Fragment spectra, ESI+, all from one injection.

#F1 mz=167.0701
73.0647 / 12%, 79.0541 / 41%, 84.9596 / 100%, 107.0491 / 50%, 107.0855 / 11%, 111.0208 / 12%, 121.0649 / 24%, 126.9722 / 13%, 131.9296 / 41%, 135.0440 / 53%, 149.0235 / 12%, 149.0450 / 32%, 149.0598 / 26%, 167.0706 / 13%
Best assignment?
C9H11O3+; most likely C9H10O3 as [M+H]+. No structure assigned. tR 2.2 min.

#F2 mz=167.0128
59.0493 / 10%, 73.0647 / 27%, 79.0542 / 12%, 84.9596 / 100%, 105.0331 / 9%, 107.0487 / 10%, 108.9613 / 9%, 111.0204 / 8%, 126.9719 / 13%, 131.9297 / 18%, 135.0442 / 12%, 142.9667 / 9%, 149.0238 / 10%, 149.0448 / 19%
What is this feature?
Not annotated. tR 2.4 min.

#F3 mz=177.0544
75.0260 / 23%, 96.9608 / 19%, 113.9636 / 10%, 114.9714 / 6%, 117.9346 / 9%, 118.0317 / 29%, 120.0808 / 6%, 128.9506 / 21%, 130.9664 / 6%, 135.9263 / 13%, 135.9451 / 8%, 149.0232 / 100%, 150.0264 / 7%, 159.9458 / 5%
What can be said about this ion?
Ion formula probably C10H9O3+. May be an in-source fragment. Some main peaks are unassigned, so the spectrum may be mixed. tR 2.4 min.

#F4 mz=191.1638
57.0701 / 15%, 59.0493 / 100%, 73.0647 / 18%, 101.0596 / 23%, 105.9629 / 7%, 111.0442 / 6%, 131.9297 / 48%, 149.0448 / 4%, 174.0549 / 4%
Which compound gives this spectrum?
C10H23O3+; most likely C10H22O3 as [M+H]+. No structure assigned. tR 2.2 min.
Structure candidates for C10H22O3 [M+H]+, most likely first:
- 1-(1-butoxypropan-2-yloxy)propan-2-ol, CCCCOCC(C)OCC(C)O (18%)
- 2-(2-butoxypropoxy)propan-1-ol, CCCCOC(C)COC(C)CO (5%)
- something else (77%)
Peaks:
- 101.0596: C5H9O2+ (C5H14O lost)
- 73.0647: C4H9O+
- 59.0493: C3H7O+
- 57.0701: C4H9+

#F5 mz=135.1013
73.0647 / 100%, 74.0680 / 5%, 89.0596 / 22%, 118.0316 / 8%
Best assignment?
[M+H]+ of C6H14O3, probably 2-(2-Ethoxyethoxy)ethanol, CCOCCOCCO. tR 2.5 min.
Structure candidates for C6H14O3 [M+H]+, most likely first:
- 2-(2-Ethoxyethoxy)ethanol, CCOCCOCCO (80%)
- something else (20%)
Peaks:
- 89.0596: C4H9O2+ (C2H6O lost)
- 73.0647: C4H9O+ (*CCOCC)

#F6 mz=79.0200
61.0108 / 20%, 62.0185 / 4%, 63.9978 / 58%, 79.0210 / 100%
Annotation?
Composition C2H7OS+; not identified further. tR 2.1 min.
Structure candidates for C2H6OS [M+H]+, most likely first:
- Dimethyl sulfoxide, C[S+](C)[O-] (15%)
- 2-Mercaptoethanol, OCCS (7%)
- methylsulfanyloxymethane, COSC (4%)
- C=S(C)O (4%)
- 1-sulfanylethanol, CC(O)S (4%)
- something else (66%)
Peaks:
- 79.0210: C2H7OS+ precursor
- 61.0108: C2H5S+ (H2O lost)

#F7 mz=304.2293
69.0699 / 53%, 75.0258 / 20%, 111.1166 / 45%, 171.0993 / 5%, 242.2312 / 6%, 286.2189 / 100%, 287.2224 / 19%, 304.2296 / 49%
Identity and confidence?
Mass differences fit H2O to 286.2189. By mass alone: 111.1166 C8H15+, 69.0699 C5H9+. Tentative formulas, best first: C16H34NO2S+, score 0.23. tR 2.2 min.

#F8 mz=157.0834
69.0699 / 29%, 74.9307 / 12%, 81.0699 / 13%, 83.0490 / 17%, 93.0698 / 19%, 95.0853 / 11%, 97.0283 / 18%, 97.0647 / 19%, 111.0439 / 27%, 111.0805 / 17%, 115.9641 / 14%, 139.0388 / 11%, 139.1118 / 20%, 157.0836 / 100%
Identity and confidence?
Ion formula probably C6H14NaO3+. This scan alone may not settle the call. tR 2.2 min.

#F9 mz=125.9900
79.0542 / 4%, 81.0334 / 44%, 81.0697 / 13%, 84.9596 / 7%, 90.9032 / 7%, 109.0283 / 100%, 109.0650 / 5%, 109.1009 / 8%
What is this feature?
Unassigned. tR 2.4 min.

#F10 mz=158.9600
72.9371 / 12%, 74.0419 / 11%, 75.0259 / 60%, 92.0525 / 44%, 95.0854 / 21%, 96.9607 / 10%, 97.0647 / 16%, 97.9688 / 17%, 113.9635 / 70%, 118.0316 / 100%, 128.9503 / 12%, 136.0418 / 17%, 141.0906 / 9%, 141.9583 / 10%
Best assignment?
Mass differences fit CH2O to 128.9503. tR 2.2 min.

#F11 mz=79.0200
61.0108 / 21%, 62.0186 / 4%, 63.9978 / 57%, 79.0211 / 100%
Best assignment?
Composition C2H7OS+; not identified further. tR 2.5 min.
Structure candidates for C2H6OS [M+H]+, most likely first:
- Dimethyl sulfoxide, C[S+](C)[O-] (15%)
- 2-Mercaptoethanol, OCCS (7%)
- methylsulfanyloxymethane, COSC (4%)
- C=S(C)O (4%)
- 1-sulfanylethanol, CC(O)S (4%)
- something else (66%)
Peaks:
- 79.0211: C2H7OS+ precursor
- 61.0108: C2H5S+ (H2O lost)

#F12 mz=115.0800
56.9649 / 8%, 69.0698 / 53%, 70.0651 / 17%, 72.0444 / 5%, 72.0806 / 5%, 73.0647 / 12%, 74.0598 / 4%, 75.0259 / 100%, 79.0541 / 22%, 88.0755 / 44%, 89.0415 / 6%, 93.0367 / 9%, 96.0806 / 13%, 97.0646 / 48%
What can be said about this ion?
No annotation. tR 2.4 min.

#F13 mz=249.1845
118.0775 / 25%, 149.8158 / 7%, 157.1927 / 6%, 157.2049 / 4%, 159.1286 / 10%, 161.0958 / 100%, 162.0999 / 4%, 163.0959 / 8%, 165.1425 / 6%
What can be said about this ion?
C16H25O2+; most likely C16H24O2 as [M+H]+. No structure assigned. tR 2.2 min.
Peaks:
- 161.0958: C11H13O+ (C5H12O lost)
- 118.0775: C9H10+•

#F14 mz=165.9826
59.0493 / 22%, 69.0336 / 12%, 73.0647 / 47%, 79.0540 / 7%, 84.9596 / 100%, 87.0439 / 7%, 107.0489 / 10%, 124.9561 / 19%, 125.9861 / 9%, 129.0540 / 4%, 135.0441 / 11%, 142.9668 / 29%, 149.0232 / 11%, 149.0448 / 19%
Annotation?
No confident match or formula. tR 2.4 min.

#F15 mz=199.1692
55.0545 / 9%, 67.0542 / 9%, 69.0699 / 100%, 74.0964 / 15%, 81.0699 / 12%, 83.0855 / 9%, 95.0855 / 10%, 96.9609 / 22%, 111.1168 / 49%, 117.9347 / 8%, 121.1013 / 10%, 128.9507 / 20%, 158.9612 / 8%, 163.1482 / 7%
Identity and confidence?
C12H23O2+; most likely C12H22O2 as [M+H]+. No structure assigned. tR 2.2 min.
Peaks:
- 163.1482: C12H19+ (2 H2O lost)
- 121.1013: C9H13+ (C3H10O2 lost)
- 111.1168: C8H15+ (C4H8O2 lost)
- 95.0855: C7H11+
- 83.0855: C6H11+
- 81.0699: C6H9+
- 69.0699: C5H9+
- 67.0542: C5H7+
- 55.0545: C4H7+

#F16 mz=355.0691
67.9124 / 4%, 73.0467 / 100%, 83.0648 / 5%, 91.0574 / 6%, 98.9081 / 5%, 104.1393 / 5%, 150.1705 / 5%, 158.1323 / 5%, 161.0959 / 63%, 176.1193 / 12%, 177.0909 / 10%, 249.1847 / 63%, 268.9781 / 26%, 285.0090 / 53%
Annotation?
Reads as siloxane background ion. This scan alone may not settle the call. tR 2.4 min.

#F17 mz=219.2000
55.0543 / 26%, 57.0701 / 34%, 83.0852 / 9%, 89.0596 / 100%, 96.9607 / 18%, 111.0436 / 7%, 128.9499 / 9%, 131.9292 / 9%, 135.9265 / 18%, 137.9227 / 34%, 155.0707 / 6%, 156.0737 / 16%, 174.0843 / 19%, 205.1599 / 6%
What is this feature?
No confident match or formula. tR 2.1 min.

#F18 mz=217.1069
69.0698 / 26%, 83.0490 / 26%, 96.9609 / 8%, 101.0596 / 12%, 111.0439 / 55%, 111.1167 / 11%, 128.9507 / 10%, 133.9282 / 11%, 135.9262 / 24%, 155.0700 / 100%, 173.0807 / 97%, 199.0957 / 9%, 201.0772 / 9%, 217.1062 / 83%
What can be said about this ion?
[M+H]+ of C10H16O5; best candidate, uncertain: Lactone G (AA-DEG), O=C1CCCCC(=O)OCCOCCO1. tR 2.5 min.
Structure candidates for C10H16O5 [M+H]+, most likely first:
- Lactone G (AA-DEG), O=C1CCCCC(=O)OCCOCCO1 (59%)
- something else (41%)
Peaks:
- 217.1062: C10H17O5+ precursor
- 199.0957: C10H15O4+ (H2O lost)
- 173.0807: C8H13O4+ (C2H4O lost)
- 155.0700: C8H11O3+ (C2H6O2 lost)
- 111.1167: C8H15+
- 111.0439: C6H7O2+
- 101.0596: C5H9O2+
- 83.0490: C5H7O+
- 69.0698: C5H9+

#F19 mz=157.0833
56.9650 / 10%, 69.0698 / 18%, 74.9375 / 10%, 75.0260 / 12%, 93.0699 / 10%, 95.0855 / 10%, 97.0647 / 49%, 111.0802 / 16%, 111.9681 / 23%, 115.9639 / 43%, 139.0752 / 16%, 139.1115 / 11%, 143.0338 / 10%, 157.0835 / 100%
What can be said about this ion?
Ion formula probably C6H14NaO3+. This scan alone may not settle the call. tR 2.5 min.

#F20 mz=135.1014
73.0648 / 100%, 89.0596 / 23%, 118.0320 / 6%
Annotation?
[M+H]+ of C6H14O3, probably 2-(2-Ethoxyethoxy)ethanol, CCOCCOCCO. tR 2.2 min.
Structure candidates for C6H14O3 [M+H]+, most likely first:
- 2-(2-Ethoxyethoxy)ethanol, CCOCCOCCO (80%)
- something else (20%)
Peaks:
- 89.0596: C4H9O2+ (C2H6O lost)
- 73.0648: C4H9O+ (*CCOCC)

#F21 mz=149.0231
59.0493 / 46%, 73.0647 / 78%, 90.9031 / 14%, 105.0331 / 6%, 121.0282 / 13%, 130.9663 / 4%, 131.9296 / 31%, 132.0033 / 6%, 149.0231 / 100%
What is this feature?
Ion formula probably C8H5O3+. May be an in-source fragment. Some main peaks are unassigned, so the spectrum may be mixed. tR 2.2 min.

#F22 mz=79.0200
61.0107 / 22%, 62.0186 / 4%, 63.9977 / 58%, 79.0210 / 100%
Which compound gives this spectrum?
Composition C2H7OS+; not identified further. tR 2.3 min.
Structure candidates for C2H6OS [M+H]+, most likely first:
- Dimethyl sulfoxide, C[S+](C)[O-] (15%)
- 2-Mercaptoethanol, OCCS (7%)
- methylsulfanyloxymethane, COSC (4%)
- C=S(C)O (4%)
- 1-sulfanylethanol, CC(O)S (4%)
- something else (66%)
Peaks:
- 79.0210: C2H7OS+ precursor
- 61.0107: C2H5S+ (H2O lost)

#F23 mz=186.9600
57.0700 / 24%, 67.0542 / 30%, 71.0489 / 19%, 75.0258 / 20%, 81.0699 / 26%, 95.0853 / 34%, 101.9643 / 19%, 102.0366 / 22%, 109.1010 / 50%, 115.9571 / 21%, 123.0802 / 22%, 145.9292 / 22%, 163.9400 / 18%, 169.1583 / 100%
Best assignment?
Reads as inorganic or metal-containing ion. This scan alone may not settle the call. tR 2.2 min.

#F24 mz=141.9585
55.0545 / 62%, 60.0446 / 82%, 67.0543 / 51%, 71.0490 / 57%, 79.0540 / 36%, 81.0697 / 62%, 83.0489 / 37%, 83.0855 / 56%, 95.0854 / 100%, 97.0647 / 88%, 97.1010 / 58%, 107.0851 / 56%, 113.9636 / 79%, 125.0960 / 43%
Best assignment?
Reads as iron adduct ion (FeC3H4NO2+). This scan alone may not settle the call. tR 2.4 min.

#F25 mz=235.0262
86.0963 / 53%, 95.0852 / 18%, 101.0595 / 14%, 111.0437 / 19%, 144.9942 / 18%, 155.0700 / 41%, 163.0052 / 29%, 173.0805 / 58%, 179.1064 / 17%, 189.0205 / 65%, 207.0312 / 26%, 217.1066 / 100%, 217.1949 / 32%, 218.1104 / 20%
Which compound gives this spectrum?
Mass differences fit CO to 207.0312, CH2O2 to 189.0205, SO3 to 155.0700. By mass alone: 95.0852 C7H11+. tR 2.4 min.

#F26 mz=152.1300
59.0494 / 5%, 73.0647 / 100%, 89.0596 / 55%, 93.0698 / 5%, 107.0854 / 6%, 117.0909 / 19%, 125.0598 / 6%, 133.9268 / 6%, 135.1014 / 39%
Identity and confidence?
By mass alone: 107.0854 C8H11+. tR 2.5 min.

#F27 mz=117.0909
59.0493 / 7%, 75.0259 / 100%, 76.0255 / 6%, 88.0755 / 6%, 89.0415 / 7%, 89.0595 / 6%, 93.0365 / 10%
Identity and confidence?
Composition C6H13O2+; not identified further. This scan alone may not settle the call. Some main peaks are unassigned, so the spectrum may be mixed. tR 2.1 min.

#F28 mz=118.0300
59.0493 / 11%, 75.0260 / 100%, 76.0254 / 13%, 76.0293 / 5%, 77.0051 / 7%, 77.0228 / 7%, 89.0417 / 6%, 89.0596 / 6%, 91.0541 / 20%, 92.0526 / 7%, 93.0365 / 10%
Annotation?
Ion formula probably C4H8NOS+. tR 2.2 min.
Peaks:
- 77.0051: C2H5OS+ (C2H3N lost)
- 75.0260: C3H7S+ (HNCO lost)
- 59.0493: C3H7O+ (CHNS lost)

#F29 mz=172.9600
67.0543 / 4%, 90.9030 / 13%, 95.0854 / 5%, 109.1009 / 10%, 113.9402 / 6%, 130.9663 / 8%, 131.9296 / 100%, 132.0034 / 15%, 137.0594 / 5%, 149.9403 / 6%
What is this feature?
Reads as inorganic or metal-containing ion. tR 2.4 min.

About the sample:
Listed for the study as a whole: Bacteria, Fungi
Mass spectrometer: Q Exactive Plus
Method: reverse phase LC-MS/MS, Q Exactive Plus
Material: wood shavings extract
Extract: 50% methanol soak
Title: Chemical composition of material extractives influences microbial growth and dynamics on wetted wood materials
